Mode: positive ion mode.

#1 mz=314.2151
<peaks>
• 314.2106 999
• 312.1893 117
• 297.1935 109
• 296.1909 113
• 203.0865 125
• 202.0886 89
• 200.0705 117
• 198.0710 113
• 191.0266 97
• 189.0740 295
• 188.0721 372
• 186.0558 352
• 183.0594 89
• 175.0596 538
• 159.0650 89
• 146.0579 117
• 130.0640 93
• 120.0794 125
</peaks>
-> Ion formula probably C20H28NO2+. A better scan would help confirm this. Eluted at 349 s.

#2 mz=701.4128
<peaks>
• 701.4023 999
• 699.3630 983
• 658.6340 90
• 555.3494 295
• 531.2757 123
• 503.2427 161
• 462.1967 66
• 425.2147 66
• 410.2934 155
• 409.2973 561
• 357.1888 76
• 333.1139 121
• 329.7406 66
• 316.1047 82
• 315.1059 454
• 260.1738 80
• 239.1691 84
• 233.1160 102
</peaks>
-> Ion formula probably C34H62NaO13+. A better scan would help confirm this. Eluted at 324 s.
Assigned peaks: 701.4023 = C34H62NaO13+ (precursor); 555.3494 = C28H52NaO9+ (loss of C6H10O4); 425.2147 = C20H34NaO8+; 409.2973 = C24H41O5+

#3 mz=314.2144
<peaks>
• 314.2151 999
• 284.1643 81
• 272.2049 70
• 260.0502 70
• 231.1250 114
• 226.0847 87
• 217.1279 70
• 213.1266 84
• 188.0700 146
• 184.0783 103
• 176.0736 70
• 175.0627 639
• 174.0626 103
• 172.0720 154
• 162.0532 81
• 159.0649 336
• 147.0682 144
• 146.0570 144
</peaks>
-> C20H28NO2+; most likely C20H27NO2 as [M+H]+. No structure assigned. Likely class: Quinolines and derivatives. Eluted at 340 s.
Assigned peaks: 314.2151 = C20H28NO2+ (precursor); 284.1643 = C18H22NO2+ (loss of C2H6); 213.1266 = C15H17O+ (loss of C5H11NO); 188.0700 = C11H10NO2+ (loss of C9H18); 162.0532 = C9H8NO2+ (loss of C11H20)
Possible structures for C20H27NO2 [M+H]+ (probability): 1-hydroxy-2-[(Z)-undec-4-enyl]quinolin-4-one, CCCCCCC=CCCCc1cc(=O)c2ccccc2n1O (0.38); 1-methoxy-3-methyl-2-[(E)-non-2-enyl]quinolin-4-one, CCCCCCC=CCc1c(C)c(=O)c2ccccc2n1OC (0.05); 2-((Z)-undec-4'-enyl)-4-hydroxyquinoline N-oxide, CCCCCCC=CCCCc1cc(O)c2ccccc2[n+]1[O-] (0.04); not listed (0.53)

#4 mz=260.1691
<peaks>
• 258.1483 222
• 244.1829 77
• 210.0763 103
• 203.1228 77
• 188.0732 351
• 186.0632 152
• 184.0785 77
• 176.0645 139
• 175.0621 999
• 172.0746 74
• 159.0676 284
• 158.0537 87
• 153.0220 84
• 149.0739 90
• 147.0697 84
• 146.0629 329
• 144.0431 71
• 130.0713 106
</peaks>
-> Probably not a sample metabolite as such: calcium adduct ion, CaC15H26N+. Eluted at 348 s.

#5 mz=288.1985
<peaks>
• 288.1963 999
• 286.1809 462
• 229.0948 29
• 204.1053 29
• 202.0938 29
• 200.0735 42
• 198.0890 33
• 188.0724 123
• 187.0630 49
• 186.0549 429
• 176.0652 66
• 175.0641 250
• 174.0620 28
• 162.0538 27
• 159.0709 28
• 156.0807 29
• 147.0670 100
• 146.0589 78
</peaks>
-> Probably not a sample metabolite as such: magnesium adduct ion, MgC14H29N2ONa+. Eluted at 332 s.

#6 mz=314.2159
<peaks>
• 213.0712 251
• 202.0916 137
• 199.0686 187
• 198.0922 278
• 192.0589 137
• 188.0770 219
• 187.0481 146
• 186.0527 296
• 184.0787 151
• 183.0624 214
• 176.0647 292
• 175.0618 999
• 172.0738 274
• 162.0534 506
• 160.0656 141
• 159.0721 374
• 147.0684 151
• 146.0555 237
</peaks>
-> Ion formula probably C20H28NO2+. A better scan would help confirm this. Eluted at 330 s.

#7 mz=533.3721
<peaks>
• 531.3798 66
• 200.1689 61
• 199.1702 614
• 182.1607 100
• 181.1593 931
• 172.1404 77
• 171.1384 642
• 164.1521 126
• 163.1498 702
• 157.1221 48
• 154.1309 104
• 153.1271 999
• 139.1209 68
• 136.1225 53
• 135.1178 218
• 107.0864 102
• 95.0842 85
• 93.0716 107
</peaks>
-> [M+H]+ of C28H52O9; a weak lead is CCCCCCCCCC(CC(=O)OC(CCCCCCC)CC(=O)O)OC1OC(C)C(O)C(O)C1O or something close to it. Likely class: Fatty Acyls. Eluted at 346 s.
Assigned peaks: 199.1702 = C12H23O2+; 181.1593 = C12H21O+; 171.1384 = C10H19O2+; 163.1498 = C12H19+; 157.1221 = C9H17O2+; 153.1271 = C10H17O+; 135.1178 = C10H15+; 107.0864 = C8H11+; 95.0842 = C7H11+; 93.0716 = C7H9+
Possible structures for C28H52O9 [M+H]+ (probability): CCCCCCCCCC(CC(=O)OC(CCCCCCC)CC(=O)O)OC1OC(C)C(O)C(O)C1O (0.26); CCCCCCCCCC(CC(=O)O)OC(=O)CC(CCCCCCC)OC1OC(C)C(O)C(O)C1O (0.18); not listed (0.56)

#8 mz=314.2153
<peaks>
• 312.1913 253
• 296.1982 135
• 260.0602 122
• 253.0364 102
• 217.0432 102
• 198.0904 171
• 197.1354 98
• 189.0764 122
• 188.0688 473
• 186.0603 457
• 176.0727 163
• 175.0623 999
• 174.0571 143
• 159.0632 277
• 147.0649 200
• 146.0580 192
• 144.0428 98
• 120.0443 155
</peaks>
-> Ion formula probably C20H28NO2+. A better scan would help confirm this. Eluted at 338 s.
Assigned peaks: 296.1982 = C20H26NO+ (loss of H2O); 198.0904 = C13H12NO+ (loss of C7H16O); 188.0688 = C11H10NO2+ (loss of C9H18); 144.0428 = C9H6NO+ (loss of C11H22O); 120.0443 = C7H6NO+ (loss of C13H22O)
Possible structures for C20H27NO2 [M+H]+ (probability): 1-hydroxy-2-[(Z)-undec-4-enyl]quinolin-4-one, CCCCCCC=CCCCc1cc(=O)c2ccccc2n1O (0.16); 1-methoxy-3-methyl-2-[(E)-non-2-enyl]quinolin-4-one, CCCCCCC=CCc1c(C)c(=O)c2ccccc2n1OC (0.06); not listed (0.78)

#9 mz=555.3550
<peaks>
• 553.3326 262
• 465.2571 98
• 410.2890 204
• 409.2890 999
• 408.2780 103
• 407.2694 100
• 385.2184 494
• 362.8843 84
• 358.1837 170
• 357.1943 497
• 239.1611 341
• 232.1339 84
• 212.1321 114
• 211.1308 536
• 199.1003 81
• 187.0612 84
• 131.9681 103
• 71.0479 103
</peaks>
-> Ion formula probably C28H52NaO9+. A better scan would help confirm this. Eluted at 340 s.
Assigned peaks: 409.2890 = C22H42NaO5+ (loss of C6H10O4); 357.1943 = C18H29O7+ (loss of C10H23NaO2); 239.1611 = C12H24NaO3+; 187.0612 = C8H11O5+; 71.0479 = C4H7O+
Possible structures for C28H52O9 [M+Na]+ (probability): CCCCCCCCCC(CC(=O)O)OC(=O)CC(CCCCCCC)OC1OC(C)C(O)C(O)C1O (0.26); CCCCCCCCCC(CC(=O)OC(CCCCCCC)CC(=O)O)OC1OC(C)C(O)C(O)C1O (0.09); not listed (0.65)

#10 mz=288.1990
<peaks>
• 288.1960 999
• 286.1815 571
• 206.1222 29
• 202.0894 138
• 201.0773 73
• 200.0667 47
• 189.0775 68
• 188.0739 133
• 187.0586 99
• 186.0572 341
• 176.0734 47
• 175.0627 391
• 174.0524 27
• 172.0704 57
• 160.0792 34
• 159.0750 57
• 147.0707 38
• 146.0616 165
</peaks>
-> Probably not a sample metabolite as such: calcium adduct ion, CaC17H30N+. Eluted at 336 s.

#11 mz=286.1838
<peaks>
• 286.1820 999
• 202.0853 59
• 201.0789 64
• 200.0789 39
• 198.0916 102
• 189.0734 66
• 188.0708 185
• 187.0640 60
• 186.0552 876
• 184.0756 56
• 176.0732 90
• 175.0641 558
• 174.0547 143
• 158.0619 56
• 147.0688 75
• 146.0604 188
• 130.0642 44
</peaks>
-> Probably not a sample metabolite as such: calcium adduct ion, CaC15H29NNa+. Eluted at 326 s.

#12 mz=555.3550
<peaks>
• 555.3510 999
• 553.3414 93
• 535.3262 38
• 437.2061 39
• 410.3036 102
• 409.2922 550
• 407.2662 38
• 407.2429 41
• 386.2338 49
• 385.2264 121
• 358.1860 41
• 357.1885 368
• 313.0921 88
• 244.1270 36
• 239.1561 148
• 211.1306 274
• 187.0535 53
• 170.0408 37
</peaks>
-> [M+Na]+ of C28H52O9; a weak lead is CCCCCCCCCC(CC(=O)O)OC(=O)CC(CCCCCCC)OC1OC(C)C(O)C(O)C1O or something close to it. A better scan would help confirm this. Eluted at 342 s.
Assigned peaks: 555.3510 = C28H52NaO9+ (precursor); 409.2922 = C22H42NaO5+ (loss of C6H10O4); 407.2662 = C20H39O8+ (loss of C8H13NaO); 407.2429 = C21H36NaO6+ (loss of C7H16O3); 385.2264 = C20H33O7+ (loss of C8H19NaO2); 313.0921 = C12H18NaO8+
Possible structures for C28H52O9 [M+Na]+ (probability): CCCCCCCCCC(CC(=O)O)OC(=O)CC(CCCCCCC)OC1OC(C)C(O)C(O)C1O (0.34); CCCCCCCCCC(CC(=O)OC(CCCCCCC)CC(=O)O)OC1OC(C)C(O)C(O)C1O (0.11); not listed (0.55)

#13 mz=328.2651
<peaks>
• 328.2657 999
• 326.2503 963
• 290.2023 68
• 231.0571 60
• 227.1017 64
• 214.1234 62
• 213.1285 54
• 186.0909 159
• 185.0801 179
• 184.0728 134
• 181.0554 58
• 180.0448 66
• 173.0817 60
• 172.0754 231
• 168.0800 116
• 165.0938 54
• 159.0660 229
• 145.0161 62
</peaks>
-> Ion formula C22H34NO+; adduct and structure open. Eluted at 344 s.

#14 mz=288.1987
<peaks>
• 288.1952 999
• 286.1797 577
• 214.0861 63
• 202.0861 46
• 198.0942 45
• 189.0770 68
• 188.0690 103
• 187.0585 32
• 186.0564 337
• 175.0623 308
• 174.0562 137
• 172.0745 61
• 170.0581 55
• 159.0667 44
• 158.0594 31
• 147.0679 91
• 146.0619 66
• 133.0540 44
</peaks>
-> Probably not a sample metabolite as such: calcium adduct ion, CaC17H30N+. Eluted at 344 s.

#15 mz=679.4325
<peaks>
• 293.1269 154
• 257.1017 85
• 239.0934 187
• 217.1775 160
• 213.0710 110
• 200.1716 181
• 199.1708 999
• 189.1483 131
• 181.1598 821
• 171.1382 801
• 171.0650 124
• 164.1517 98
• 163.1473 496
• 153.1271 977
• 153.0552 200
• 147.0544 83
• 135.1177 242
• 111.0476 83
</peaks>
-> [M+H]+ of C34H62O13; a weak lead is CCCCCCCCCC(CC(=O)OC(CCCCCCC)CC(=O)O)OC1OC(C)C(O)C(O)C1OC1OC(C)C(O)C(O)C1O or something close to it. Likely class: Fatty Acyls. Eluted at 324 s.
Assigned peaks: 257.1017 = C12H17O6+; 239.0934 = C12H15O5+; 217.1775 = C12H25O3+; 213.0710 = C17H9+; 199.1708 = C12H23O2+; 189.1483 = C10H21O3+; 181.1598 = C12H21O+; 171.1382 = C10H19O2+; 171.0650 = C8H11O4+; 163.1473 = C12H19+; 153.1271 = C10H17O+; 153.0552 = C8H9O3+; 135.1177 = C10H15+
Possible structures for C34H62O13 [M+H]+ (probability): CCCCCCCCCC(CC(=O)OC(CCCCCCC)CC(=O)O)OC1OC(C)C(O)C(O)C1OC1OC(C)C(O)C(O)C1O (0.17); CCCCCCCCCC(CC(=O)O)OC(=O)CC(CCCCCCC)OC1OC(C)C(O)C(O)C1OC1OC(C)C(O)C(O)C1O (0.14); not listed (0.69)

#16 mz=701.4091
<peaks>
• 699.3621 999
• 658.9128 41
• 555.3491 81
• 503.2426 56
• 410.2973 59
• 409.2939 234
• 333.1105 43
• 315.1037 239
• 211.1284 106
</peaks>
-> Ion formula probably C34H62NaO13+. A better scan would help confirm this. Eluted at 326 s.

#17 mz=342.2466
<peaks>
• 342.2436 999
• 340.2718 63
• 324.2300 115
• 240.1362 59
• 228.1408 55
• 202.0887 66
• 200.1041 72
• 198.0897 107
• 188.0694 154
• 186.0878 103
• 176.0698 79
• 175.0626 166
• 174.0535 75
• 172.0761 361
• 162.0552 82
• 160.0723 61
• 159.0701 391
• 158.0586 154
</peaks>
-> Ion formula probably C22H32NO2+. A better scan would help confirm this. Eluted at 332 s.
Assigned peaks: 342.2436 = C22H32NO2+ (precursor); 324.2300 = C22H30NO+ (loss of H2O); 240.1362 = C16H18NO+ (loss of C6H14O); 228.1408 = C15H18NO+ (loss of C7H14O); 198.0897 = C13H12NO+ (loss of C9H20O); 188.0694 = C11H10NO2+ (loss of C11H22); 176.0698 = C10H10NO2+ (loss of C12H22); 174.0535 = C10H8NO2+ (loss of C12H24); 172.0761 = C11H10NO+ (loss of C11H22O); 162.0552 = C9H8NO2+ (loss of C13H24); 158.0586 = C10H8NO+ (loss of C12H24O)

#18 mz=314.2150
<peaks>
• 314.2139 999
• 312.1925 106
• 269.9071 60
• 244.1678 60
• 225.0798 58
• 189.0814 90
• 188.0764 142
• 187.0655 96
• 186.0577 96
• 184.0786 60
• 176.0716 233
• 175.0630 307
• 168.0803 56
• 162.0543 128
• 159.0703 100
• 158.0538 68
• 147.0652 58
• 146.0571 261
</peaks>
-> Ion formula probably C20H28NO2+. A better scan would help confirm this. Eluted at 332 s.

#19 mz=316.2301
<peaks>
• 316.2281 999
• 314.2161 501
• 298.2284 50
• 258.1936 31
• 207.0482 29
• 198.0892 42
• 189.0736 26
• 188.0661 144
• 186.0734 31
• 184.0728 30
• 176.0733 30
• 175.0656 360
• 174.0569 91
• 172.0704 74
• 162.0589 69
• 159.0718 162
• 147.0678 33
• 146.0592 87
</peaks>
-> Ion formula probably C20H30NO2+. A better scan would help confirm this. Some main peaks are unassigned, so the spectrum may be mixed. Eluted at 326 s.

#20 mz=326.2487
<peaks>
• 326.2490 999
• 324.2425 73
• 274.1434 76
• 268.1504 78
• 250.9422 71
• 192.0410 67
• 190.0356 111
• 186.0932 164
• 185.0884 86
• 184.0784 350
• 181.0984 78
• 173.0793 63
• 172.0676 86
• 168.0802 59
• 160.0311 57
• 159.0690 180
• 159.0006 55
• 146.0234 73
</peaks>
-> Ion formula probably C22H32NO+. A better scan would help confirm this. Eluted at 343 s.

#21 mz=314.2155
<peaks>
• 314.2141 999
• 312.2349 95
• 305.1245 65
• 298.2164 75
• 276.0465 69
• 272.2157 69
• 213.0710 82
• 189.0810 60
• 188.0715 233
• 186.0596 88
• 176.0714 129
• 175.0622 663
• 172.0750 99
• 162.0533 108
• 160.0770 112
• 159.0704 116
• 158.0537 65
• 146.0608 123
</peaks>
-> Ion formula probably C20H28NO2+. A better scan would help confirm this. Eluted at 328 s.
Assigned peaks: 314.2141 = C20H28NO2+ (precursor); 188.0715 = C11H10NO2+ (loss of C9H18); 176.0714 = C10H10NO2+ (loss of C10H18); 172.0750 = C11H10NO+ (loss of C9H18O); 162.0533 = C9H8NO2+ (loss of C11H20); 160.0770 = C10H10NO+ (loss of C10H18O); 146.0608 = C9H8NO+ (loss of C11H20O)
Possible structures for C20H27NO2 [M+H]+ (probability): 1-hydroxy-2-[(Z)-undec-4-enyl]quinolin-4-one, CCCCCCC=CCCCc1cc(=O)c2ccccc2n1O (0.10); not listed (0.90)

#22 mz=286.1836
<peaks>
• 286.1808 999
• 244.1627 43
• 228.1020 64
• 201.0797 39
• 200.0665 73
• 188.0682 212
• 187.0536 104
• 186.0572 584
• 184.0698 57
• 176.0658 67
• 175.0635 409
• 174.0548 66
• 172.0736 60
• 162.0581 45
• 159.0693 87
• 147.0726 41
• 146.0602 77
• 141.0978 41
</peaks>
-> Probably not a sample metabolite as such: calcium adduct ion, CaC15H29NNa+. Eluted at 342 s.

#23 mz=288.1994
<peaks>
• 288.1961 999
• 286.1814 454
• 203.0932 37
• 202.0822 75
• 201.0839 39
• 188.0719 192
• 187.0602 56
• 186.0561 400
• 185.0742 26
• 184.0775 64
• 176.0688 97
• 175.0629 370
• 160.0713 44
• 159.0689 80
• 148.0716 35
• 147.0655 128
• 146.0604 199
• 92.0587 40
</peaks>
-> Ion formula C18H26NO2+; adduct and structure open. Eluted at 346 s.

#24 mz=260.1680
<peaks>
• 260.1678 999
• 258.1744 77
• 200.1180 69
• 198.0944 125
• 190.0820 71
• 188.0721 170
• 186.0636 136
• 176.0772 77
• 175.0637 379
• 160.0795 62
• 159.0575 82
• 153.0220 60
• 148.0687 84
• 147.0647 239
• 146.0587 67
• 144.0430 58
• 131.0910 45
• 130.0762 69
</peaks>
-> Ion formula probably C16H22NO2+. A better scan would help confirm this. Eluted at 342 s.

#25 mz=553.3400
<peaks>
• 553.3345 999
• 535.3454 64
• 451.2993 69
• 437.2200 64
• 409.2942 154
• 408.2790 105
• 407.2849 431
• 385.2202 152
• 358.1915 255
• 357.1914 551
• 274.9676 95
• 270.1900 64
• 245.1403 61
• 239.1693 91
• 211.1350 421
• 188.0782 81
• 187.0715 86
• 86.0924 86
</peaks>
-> C28H50NaO9+; most likely C28H50O9 as [M+Na]+. No structure assigned. Likely class: Fatty Acyls. A better scan would help confirm this. Eluted at 330 s.
Assigned peaks: 553.3345 = C28H50NaO9+ (precursor); 451.2993 = C24H44NaO6+ (loss of C4H6O3); 245.1403 = C12H21O5+; 211.1350 = C12H19O3+; 187.0715 = C10H12NaO2+
Possible structures for C28H50O9 [M+Na]+ (probability): CCCCCCC=CCC(CC(=O)OC(CCCCCCC)CC(=O)O)OC1OC(C)C(O)C(O)C1O (0.18); CCCCCCCC=CC(CC(=O)O)OC(=O)CC(CCCCCCC)OC1OC(C)C(O)C(O)C1O (in silico) (0.06); not listed (0.76)

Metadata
Sample origin: Pseudomonas aeruginosa
Acquired on: microTOF LC
Extract: ethyl acetate/methanol
Genotype: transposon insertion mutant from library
Strain: PA14
Study: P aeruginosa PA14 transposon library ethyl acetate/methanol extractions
Tags: proteomics
